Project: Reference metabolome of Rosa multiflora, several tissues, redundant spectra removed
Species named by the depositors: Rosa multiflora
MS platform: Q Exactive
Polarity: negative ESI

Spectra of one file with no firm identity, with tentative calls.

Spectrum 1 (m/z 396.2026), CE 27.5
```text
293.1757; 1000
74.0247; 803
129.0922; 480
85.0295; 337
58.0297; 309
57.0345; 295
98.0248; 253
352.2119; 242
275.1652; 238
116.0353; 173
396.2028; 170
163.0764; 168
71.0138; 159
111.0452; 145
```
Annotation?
Ion formula probably C20H30NO7-.
Assigned peaks: 57.0345 C3H5O-; 58.0297 C2H4NO-; 71.0138 C3H3O2-; 74.0247 C2H4NO2-; 85.0295 C4H5O2-; 98.0248 C4H4NO2-; 111.0452 C6H7O2-; 116.0353 C4H6NO3-; 129.0922 C7H13O2-; 163.0764 C10H11O2-; 275.1652 C17H23O3-; 293.1757 C17H25O4-; 396.2028 precursor

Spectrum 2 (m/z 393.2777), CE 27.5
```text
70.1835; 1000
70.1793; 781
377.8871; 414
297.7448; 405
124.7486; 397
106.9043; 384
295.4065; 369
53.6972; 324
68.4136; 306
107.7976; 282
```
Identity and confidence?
Ion formula probably C20H42O5P-. Some main peaks are unassigned, so the spectrum may be mixed.

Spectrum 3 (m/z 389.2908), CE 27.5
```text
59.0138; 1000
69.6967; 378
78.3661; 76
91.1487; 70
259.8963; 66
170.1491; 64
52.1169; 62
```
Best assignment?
C21H41O6-; most likely C21H42O6 as [M-H]-. No structure assigned.
Assigned peaks: 59.0138 C2H3O2-

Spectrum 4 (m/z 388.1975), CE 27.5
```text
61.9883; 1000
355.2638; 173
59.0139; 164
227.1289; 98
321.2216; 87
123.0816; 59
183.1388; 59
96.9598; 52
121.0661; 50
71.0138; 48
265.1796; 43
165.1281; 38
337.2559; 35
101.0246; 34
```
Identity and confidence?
Ion formula probably C18H30NO8-.
Assigned peaks: 59.0139 C2H3O2-; 71.0138 C3H3O2-; 121.0661 C8H9O-; 123.0816 C8H11O-; 183.1388 C11H19O2-; 227.1289 C12H19O4-

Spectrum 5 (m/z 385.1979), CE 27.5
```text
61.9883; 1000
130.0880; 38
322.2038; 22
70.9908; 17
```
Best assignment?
Ion formula probably C18H29N2O7-.

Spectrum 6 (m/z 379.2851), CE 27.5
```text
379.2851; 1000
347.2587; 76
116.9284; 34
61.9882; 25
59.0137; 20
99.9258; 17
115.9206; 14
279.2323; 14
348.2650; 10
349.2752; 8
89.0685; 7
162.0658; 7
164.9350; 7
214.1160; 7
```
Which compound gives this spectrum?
Ion formula probably C23H39O4-.

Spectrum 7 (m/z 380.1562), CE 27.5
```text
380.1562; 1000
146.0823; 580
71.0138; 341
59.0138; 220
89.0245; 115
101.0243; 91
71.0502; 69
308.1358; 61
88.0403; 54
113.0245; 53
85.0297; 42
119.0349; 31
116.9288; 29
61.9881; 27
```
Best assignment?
[M-H]- of C15H27NO10; a weak lead is CC(C)(COC1OC(CO)C(O)C(O)C1O)C(O)C(=O)NCCC(=O)O or something close to it. Likely class: Fatty Acyls.
Ranked candidates for C15H27NO10 [M-H]-: CC(C)(COC1OC(CO)C(O)C(O)C1O)C(O)C(=O)NCCC(=O)O, p=0.69; other, p=0.31
Assigned peaks: 59.0138 C2H3O2-; 71.0138 C3H3O2-; 71.0502 C4H7O-; 85.0297 C4H5O2-; 88.0403 C3H6NO2-; 89.0245 C3H5O3-; 101.0243 C4H5O3-; 113.0245 C5H5O3-; 119.0349 C4H7O4-; 146.0823 C6H12NO3-; 308.1358 C12H22NO8- (loss of C3H4O2); 380.1562 precursor

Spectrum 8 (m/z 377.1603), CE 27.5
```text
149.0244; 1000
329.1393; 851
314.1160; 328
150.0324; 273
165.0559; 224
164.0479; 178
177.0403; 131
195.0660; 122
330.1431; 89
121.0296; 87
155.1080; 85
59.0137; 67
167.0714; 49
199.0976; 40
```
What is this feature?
Tentatively 4,7,9,9'-Tetrahydroxy-3,3'-dimethoxy-8-O-4'-neolignan, COc1cc(C(O)C(CO)Oc2ccc(CCCO)cc2OC)ccc1O (C20H26O7, [M-H]-).
Ranked candidates for C20H26O7 [M-H]-: 4,7,9,9'-Tetrahydroxy-3,3'-dimethoxy-8-O-4'-neolignan, COc1cc(C(O)C(CO)Oc2ccc(CCCO)cc2OC)ccc1O, p=0.63; COc1cc(CCCO)ccc1Oc1cc(C(O)CCO)cc(OC)c1O, p=0.03; other, p=0.34
Assigned peaks: 59.0137 C2H3O2-; 121.0296 C7H5O2-; 149.0244 C8H5O3-; 150.0324 C8H6O3-•; 155.1080 C9H15O2-; 164.0479 C9H8O3-•; 165.0559 C9H9O3-; 167.0714 C9H11O3-; 177.0403 C6H9O6-; 195.0660 C10H11O4-; 199.0976 C10H15O4-; 314.1160 C18H18O5-•; 329.1393 C19H21O5- (loss of CH4O2)

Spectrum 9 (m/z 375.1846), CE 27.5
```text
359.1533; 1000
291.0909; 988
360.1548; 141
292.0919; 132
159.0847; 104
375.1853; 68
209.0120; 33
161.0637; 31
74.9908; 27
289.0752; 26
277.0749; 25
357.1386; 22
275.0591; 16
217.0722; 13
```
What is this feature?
Formula candidates: C20H28N2O3P- (61% of fragment height); C21H28ClN2O2- (61% of fragment height).

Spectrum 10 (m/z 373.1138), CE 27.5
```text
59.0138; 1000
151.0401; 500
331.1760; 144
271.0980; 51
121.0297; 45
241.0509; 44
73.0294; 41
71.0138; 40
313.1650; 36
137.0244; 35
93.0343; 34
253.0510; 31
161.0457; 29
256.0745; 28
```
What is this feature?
[M+CH3COO]- of C14H18O8; a weak lead is COC(=O)c1ccccc1OC1OC(CO)C(O)C(O)C1O or something close to it.
Ranked candidates for C14H18O8 [M+CH3COO]-: COC(=O)c1ccccc1OC1OC(CO)C(O)C(O)C1O, p=0.51; other, p=0.49
Assigned peaks: 59.0138 C2H3O2-; 71.0138 C3H3O2-; 73.0294 C3H5O2-; 121.0297 C7H5O2-; 151.0401 C8H7O3-; 241.0509 C14H9O4-

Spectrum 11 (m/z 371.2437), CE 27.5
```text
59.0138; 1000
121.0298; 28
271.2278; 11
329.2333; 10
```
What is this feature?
The ion is C20H35O6-.
Ranked candidates for C19H34O4 [M+HCOO]-: Avocadyne Acetate, C#CCCCCCCCCCCCC(O)CC(O)COC(C)=O, p=0.30; other, p=0.70
Assigned peaks: 59.0138 C2H3O2-

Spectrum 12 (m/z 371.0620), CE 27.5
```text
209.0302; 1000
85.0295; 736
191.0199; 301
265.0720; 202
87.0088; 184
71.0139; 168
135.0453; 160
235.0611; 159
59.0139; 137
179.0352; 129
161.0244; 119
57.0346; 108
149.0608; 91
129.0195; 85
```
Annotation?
Tentatively 2-O-caffeoylglucaric acid, O=C(C=Cc1ccc(O)c(O)c1)OC(C(=O)O)C(O)C(O)C(O)C(=O)O (C15H16O11, [M-H]-).
Ranked candidates for C15H16O11 [M-H]-: 2-O-caffeoylglucaric acid, O=C(C=Cc1ccc(O)c(O)c1)OC(C(=O)O)C(O)C(O)C(O)C(=O)O, p=0.62; O=C(C=Cc1ccc(O)c(O)c1)OC(=O)C(O)C(O)C(O)C(O)C(=O)O, p=0.07; other, p=0.31
Assigned peaks: 57.0346 C3H5O-; 59.0139 C2H3O2-; 71.0139 C3H3O2-; 85.0295 C4H5O2-; 87.0088 C3H3O3-; 129.0195 C5H5O4-; 135.0453 C8H7O2-; 149.0608 C9H9O2-; 161.0244 C9H5O3-; 179.0352 C9H7O4-; 191.0199 C6H7O7-; 209.0302 C6H9O8-; 235.0611 C12H11O5-; 265.0720 C13H13O6-

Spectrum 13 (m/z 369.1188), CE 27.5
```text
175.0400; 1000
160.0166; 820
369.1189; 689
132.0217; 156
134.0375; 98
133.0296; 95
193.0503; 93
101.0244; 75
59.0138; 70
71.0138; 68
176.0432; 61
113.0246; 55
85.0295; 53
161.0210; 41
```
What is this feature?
[M-H]- of C17H22O9; a weak lead is COc1cc(C=CC(=O)OCC2OC(OC)C(O)C(O)C2O)ccc1O or something close to it.
Ranked candidates for C17H22O9 [M-H]-: COc1cc(C=CC(=O)OCC2OC(OC)C(O)C(O)C2O)ccc1O, p=0.38; COc1cc(C=CC(=O)OC2C(O)C(O)C(O)C(O)C2OC)ccc1O (in silico), p=0.04; other, p=0.58
Assigned peaks: 59.0138 C2H3O2-; 71.0138 C3H3O2-; 85.0295 C4H5O2-; 101.0244 C4H5O3-; 113.0246 C5H5O3-; 133.0296 C8H5O2-; 175.0400 C10H7O3-; 193.0503 C10H9O4-; 369.1189 precursor

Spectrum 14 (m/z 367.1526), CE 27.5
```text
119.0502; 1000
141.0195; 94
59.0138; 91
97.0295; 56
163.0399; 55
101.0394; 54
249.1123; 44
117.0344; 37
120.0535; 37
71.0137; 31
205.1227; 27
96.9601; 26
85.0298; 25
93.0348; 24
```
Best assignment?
By mass alone: 141.0195 C6H5O4-, 101.0394 C8H5-, 97.0295 C5H5O2-, 59.0138 C2H3O2-.

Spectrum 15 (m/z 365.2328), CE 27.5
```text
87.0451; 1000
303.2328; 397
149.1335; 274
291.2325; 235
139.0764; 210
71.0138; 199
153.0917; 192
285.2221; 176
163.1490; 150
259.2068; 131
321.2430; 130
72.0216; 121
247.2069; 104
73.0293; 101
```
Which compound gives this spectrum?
C21H33O5-; most likely C21H34O5 as [M-H]-. No structure assigned.
Assigned peaks: 71.0138 C3H3O2-; 73.0293 C3H5O2-; 87.0451 C4H7O2-; 139.0764 C8H11O2-; 149.1335 C11H17-; 153.0917 C9H13O2-; 163.1490 C12H19-; 247.2069 C17H27O-; 259.2068 C18H27O-; 285.2221 C20H29O- (loss of CH4O4); 291.2325 C19H31O2- (loss of C2H2O3); 303.2328 C20H31O2- (loss of CH2O3); 321.2430 C20H33O3- (loss of CO2)
